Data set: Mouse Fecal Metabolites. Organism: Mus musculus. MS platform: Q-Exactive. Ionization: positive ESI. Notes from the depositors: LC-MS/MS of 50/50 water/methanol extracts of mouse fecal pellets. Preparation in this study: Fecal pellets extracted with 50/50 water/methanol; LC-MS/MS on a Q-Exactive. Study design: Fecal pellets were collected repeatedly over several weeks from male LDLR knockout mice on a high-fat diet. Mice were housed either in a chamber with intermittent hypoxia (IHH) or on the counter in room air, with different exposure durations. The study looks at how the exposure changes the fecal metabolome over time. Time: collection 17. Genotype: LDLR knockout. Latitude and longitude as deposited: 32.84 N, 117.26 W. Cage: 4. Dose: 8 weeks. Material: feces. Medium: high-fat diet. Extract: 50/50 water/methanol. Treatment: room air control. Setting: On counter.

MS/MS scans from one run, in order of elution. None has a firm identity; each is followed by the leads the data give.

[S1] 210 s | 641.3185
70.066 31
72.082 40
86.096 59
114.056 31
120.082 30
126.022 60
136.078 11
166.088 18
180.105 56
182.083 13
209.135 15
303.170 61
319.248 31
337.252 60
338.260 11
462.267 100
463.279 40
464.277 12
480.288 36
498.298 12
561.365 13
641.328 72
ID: Neutral losses: SO3 to 561.365. Low-mass fragments fit 86.096 C5H12N+, 72.082 C4H10N+, 70.066 C4H8N+. Often a marker: 86.096 (leucine or isoleucine immonium), 70.066 (proline immonium); isomers are possible. No formula scored well. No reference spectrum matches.

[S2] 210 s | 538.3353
84.045 15 C4H6NO+
84.081 11 C5H10N+
86.060 12 C4H8NO+
86.096 13 C5H12N+
95.086 7 C7H11+
102.055 23 C4H8NO2+
114.055 40 C5H8NO2+
123.045 7 C7H7O2+
126.022 8
129.104 7
130.050 36 C5H8NO3+
132.066 100 C5H10NO3+
145.102 7 C11H13+
147.118 6 C11H15+
148.004 12
148.061 64 C5H10NO4+
159.119 7
161.132 7 C12H17+
180.102 7 C10H14NO2+
319.242 7
337.252 15
502.317 9 C29H44NO6+ (2 H2O lost)
ID: C29H48NO8+; most likely C29H47NO8 as [M+H]+. No structure assigned. This scan alone may not settle the call. Estimated probability 0.80.

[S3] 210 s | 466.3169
76.039 100 C2H6NO2+
81.070 24 C6H9+
133.103 21
145.103 21
147.117 30 C11H15+
158.081 27 C7H12NO3+
159.117 40 C12H15+
161.132 42 C12H17+
173.135 21
199.148 22 C15H19+
209.133 21 C16H17+
211.148 24 C16H19+
299.138 24 C14H21NO6+•
319.241 45 C24H31+
337.252 90 C24H33O+
338.255 23
345.145 26
355.263 22 C24H35O2+
371.258 21 C24H35O3+ (C2H9NO3 lost)
412.285 91 C26H38NO3+ (3 H2O lost)
413.288 37
430.295 52 C26H40NO4+ (2 H2O lost)
ID: Tentatively glycohyocholic acid, CC(CCC(=O)NCC(=O)O)C1CCC2C3C(O)C(O)C4CC(O)CCC4(C)C3CCC12C (C26H43NO6, [M+H]+). Likely class: Steroids and steroid derivatives. Estimated probability 0.66.
Possible structures for C26H43NO6 [M+H]+ (probability): 0.66 glycohyocholic acid, CC(CCC(=O)NCC(=O)O)C1CCC2C3C(O)C(O)C4CC(O)CCC4(C)C3CCC12C; 0.34 none of these
